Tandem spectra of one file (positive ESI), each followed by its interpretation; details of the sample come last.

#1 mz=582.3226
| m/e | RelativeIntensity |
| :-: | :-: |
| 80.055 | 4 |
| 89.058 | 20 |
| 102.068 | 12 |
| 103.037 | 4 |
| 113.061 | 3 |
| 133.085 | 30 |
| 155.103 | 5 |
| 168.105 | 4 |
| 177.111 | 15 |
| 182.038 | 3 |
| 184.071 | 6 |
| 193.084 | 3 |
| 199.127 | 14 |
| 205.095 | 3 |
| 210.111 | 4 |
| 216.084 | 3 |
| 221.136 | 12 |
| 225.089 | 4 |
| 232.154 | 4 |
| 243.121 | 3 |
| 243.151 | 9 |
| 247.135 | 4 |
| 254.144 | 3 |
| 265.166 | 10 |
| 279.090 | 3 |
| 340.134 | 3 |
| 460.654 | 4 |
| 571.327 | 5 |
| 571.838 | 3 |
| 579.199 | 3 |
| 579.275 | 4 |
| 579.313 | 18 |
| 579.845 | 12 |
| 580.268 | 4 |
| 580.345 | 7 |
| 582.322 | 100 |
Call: Ion formula probably C28H49NNaO10+. This ion alone may not settle the call. Elutes at 3.4 min.

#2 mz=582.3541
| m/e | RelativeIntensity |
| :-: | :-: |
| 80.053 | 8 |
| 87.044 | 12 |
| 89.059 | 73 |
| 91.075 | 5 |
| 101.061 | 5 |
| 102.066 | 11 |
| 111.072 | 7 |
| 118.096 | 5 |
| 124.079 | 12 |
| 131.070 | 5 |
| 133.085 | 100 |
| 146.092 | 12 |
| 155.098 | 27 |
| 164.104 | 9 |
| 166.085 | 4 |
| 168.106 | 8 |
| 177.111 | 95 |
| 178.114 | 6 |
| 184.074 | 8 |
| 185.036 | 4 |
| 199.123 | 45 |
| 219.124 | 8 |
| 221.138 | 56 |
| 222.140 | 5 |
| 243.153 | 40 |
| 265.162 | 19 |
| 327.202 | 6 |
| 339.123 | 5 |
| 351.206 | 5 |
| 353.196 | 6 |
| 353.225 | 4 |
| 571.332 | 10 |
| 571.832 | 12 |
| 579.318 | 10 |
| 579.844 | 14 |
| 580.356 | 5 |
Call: Small ions: 91.075 C4H11O2+, 89.059 C4H9O2+, 87.044 C4H7O2+. Often a marker: 89.059 (polyethylene glycol unit); isomers are possible. Elutes at 3.4 min.

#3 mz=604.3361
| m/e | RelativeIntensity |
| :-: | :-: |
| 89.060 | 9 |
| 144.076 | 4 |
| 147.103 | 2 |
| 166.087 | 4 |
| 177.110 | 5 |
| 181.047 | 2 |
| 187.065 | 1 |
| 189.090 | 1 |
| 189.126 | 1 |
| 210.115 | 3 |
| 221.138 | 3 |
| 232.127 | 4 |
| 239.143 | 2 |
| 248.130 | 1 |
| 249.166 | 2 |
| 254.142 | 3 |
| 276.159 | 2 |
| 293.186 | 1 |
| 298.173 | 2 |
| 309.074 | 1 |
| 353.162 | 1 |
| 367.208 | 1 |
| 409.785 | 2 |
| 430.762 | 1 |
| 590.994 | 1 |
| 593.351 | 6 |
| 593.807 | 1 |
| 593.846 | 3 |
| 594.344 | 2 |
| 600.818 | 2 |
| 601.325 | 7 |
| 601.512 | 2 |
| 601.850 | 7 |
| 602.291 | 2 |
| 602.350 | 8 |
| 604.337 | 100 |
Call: Small ions: 144.076 C5H10N3O2+, 89.060 C4H9O2+. Often a marker: 89.060 (polyethylene glycol unit); isomers are possible. Elutes at 3.4 min.

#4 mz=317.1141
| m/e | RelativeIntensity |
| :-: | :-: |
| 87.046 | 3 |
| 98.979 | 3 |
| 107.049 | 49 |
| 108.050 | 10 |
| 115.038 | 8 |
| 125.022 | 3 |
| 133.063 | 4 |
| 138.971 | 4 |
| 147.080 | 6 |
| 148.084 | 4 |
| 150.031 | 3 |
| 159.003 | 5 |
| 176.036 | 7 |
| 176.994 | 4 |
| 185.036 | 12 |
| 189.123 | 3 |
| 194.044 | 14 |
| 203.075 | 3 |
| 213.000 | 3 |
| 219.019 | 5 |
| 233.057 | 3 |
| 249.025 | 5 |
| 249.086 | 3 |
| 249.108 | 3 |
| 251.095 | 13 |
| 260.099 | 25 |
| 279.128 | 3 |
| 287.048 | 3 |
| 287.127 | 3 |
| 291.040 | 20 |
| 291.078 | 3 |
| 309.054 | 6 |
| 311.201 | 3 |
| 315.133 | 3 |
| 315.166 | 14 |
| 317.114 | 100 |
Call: Ion formula probably C19H18NaO3+. This ion alone may not settle the call. Elutes at 3.4 min.

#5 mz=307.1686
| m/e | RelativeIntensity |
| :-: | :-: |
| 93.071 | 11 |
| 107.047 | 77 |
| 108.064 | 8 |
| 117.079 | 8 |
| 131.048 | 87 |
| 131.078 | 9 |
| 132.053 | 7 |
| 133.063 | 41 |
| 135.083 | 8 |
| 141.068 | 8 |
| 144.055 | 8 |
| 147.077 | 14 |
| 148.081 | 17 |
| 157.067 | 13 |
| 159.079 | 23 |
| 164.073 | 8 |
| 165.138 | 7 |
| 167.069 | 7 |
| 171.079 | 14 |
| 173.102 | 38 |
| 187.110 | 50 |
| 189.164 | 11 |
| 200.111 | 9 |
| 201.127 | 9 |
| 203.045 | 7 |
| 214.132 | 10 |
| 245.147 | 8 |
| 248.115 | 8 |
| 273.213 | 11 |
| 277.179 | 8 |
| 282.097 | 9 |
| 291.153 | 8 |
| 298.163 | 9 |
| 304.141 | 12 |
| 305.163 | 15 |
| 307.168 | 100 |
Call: Ion formula probably C21H23O2+. May be an in-source fragment. Elutes at 3.5 min.

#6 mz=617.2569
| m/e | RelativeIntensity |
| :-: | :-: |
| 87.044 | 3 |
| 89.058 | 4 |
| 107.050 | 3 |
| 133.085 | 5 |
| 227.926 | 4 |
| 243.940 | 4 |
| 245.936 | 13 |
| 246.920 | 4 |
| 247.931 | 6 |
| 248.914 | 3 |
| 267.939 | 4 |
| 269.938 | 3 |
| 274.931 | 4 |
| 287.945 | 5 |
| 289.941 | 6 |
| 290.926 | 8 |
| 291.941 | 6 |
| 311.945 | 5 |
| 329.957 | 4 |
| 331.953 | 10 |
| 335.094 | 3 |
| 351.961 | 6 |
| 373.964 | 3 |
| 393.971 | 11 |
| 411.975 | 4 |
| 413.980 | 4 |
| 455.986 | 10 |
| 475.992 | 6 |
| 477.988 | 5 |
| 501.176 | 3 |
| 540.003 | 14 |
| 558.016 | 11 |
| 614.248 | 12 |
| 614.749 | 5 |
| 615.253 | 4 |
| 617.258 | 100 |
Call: Ion formula probably C30H42NaO12+. A better scan would help confirm this. Elutes at 3.5 min.

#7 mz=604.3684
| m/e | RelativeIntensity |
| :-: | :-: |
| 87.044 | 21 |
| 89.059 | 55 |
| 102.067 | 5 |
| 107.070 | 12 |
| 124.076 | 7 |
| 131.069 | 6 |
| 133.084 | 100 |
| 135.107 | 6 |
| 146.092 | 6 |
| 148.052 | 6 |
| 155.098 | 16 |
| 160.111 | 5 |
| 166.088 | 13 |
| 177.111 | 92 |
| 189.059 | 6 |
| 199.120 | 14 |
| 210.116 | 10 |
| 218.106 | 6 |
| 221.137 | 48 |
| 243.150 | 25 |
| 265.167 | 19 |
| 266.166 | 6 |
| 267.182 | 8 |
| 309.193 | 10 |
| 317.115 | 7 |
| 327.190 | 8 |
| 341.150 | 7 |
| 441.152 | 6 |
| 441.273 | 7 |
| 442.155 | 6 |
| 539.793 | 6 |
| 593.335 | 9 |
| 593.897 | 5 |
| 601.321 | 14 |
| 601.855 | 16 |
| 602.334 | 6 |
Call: Ion formula C30H54NO11+; adduct and structure open. A better scan would help confirm this. Elutes at 3.5 min.

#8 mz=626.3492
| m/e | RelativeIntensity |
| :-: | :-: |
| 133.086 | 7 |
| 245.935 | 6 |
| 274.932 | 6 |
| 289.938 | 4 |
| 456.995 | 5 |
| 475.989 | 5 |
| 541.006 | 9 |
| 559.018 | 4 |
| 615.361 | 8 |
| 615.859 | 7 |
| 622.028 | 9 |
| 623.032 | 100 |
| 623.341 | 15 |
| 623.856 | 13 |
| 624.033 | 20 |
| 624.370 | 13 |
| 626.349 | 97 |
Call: Ion formula probably C30H53NNaO11+. This ion alone may not settle the call. Much of the strong signal is not assigned to this ion. Elutes at 3.5 min.

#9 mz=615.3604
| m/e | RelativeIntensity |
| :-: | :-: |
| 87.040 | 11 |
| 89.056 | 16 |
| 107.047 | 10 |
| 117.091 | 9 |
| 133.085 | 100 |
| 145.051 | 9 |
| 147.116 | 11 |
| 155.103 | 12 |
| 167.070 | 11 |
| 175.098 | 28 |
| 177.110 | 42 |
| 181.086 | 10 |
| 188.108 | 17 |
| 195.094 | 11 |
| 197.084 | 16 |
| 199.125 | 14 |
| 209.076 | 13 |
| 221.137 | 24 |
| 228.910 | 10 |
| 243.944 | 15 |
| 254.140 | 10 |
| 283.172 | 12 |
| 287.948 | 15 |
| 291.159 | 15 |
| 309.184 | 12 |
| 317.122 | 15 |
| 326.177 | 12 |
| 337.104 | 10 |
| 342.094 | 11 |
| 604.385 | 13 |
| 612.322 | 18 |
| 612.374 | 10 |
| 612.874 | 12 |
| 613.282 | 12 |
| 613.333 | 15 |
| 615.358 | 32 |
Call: Small ions: 147.116 C11H15+, 145.051 C7H5N4+, 117.091 C6H13O2+. Elutes at 3.5 min.

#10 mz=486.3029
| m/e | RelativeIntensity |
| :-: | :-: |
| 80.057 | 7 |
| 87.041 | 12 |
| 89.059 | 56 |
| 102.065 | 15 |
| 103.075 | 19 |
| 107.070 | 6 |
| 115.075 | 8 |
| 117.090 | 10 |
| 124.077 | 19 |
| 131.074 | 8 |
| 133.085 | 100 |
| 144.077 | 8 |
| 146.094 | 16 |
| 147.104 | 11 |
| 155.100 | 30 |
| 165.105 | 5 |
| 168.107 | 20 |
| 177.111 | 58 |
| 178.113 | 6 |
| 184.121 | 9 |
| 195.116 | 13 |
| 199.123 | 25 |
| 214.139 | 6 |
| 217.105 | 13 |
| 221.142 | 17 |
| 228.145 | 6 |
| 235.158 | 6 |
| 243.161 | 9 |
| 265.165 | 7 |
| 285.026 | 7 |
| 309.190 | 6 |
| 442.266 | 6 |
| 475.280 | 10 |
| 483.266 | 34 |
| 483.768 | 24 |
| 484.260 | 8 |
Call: Small ions: 107.070 C4H11O3+, 103.075 C5H11O2+. Elutes at 3.5 min.

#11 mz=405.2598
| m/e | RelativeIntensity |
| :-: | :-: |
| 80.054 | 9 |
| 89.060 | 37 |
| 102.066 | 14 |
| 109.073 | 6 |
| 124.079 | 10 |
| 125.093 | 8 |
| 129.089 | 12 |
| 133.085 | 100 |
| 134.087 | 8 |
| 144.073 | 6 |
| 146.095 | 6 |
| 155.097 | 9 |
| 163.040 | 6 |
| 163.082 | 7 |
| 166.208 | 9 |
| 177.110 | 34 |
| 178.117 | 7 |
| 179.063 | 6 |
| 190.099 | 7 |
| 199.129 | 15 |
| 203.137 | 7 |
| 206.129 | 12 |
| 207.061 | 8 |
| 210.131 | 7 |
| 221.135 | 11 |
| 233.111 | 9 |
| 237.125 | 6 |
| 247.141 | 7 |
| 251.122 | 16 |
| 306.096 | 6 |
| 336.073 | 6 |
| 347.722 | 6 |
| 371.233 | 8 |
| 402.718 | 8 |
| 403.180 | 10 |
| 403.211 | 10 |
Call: Ion formula probably C22H38NaO5+. A better scan would help confirm this. (p = 0.83). Elutes at 3.5 min.

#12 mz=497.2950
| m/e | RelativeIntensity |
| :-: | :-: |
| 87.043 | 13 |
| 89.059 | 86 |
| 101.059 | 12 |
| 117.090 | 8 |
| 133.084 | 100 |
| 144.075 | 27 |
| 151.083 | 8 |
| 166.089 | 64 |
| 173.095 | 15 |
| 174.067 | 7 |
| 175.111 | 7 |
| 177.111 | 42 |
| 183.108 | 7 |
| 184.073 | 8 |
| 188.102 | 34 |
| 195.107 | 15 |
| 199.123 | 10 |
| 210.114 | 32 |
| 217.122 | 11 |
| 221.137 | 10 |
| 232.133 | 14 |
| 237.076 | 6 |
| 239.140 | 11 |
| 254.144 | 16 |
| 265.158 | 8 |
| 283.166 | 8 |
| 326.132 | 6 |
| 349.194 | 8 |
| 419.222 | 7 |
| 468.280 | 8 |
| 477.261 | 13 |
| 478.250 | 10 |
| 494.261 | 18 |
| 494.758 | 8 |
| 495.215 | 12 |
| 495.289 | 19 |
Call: Ion formula probably C23H45O11+. A better scan would help confirm this. Elutes at 3.5 min.

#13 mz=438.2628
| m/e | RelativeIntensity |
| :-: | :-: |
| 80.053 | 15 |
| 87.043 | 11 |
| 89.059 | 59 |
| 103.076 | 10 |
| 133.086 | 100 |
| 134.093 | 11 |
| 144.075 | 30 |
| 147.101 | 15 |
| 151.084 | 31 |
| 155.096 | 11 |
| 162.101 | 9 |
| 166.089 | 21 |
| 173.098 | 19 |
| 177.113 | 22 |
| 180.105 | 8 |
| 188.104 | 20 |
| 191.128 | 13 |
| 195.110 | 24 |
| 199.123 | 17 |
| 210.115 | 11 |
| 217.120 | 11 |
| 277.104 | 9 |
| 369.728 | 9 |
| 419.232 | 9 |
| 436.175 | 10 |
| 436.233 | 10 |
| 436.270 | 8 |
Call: Small ions: 133.086 C6H13O3+, 89.059 C4H9O2+. Often a marker: 133.086 (polyethylene glycol unit), 89.059 (polyethylene glycol unit); isomers are possible. Ranked ion formulas (unconfirmed): C19H40N3O6S+ 0.29. Elutes at 3.5 min.

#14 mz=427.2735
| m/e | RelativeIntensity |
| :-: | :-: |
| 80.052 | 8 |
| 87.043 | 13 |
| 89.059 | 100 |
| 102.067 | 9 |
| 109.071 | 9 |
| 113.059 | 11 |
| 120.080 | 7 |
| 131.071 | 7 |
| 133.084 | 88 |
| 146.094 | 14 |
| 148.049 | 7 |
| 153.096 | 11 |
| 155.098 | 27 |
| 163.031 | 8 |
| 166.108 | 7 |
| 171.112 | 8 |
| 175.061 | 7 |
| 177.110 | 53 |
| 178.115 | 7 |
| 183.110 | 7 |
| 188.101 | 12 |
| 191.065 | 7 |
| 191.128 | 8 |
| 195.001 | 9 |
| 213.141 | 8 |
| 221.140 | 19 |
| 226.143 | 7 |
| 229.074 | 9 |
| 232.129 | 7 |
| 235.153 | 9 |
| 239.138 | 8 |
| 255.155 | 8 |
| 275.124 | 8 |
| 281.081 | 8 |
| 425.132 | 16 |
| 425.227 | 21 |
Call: Ion formula probably C20H43O7S+. A better scan would help confirm this. Elutes at 3.5 min.

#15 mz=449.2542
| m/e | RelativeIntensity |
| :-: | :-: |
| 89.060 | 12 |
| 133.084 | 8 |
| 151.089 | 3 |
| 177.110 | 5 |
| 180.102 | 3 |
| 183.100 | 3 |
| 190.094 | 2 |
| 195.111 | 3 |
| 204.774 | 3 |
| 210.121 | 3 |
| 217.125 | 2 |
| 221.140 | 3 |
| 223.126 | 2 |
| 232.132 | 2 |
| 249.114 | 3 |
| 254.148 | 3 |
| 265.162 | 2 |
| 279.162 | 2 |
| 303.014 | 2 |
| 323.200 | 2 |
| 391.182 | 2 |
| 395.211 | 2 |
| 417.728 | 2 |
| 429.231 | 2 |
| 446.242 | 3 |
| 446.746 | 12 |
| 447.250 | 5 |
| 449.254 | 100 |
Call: Ion formula probably C20H42NaO7S+. This ion alone may not settle the call. Elutes at 3.5 min.

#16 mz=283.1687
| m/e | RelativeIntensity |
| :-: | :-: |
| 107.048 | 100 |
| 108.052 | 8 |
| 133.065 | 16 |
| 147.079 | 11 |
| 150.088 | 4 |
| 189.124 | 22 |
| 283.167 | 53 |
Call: Ion formula C19H23O2+; adduct and structure open. A better scan would help confirm this. (p = 0.93). Elutes at 3.6 min.
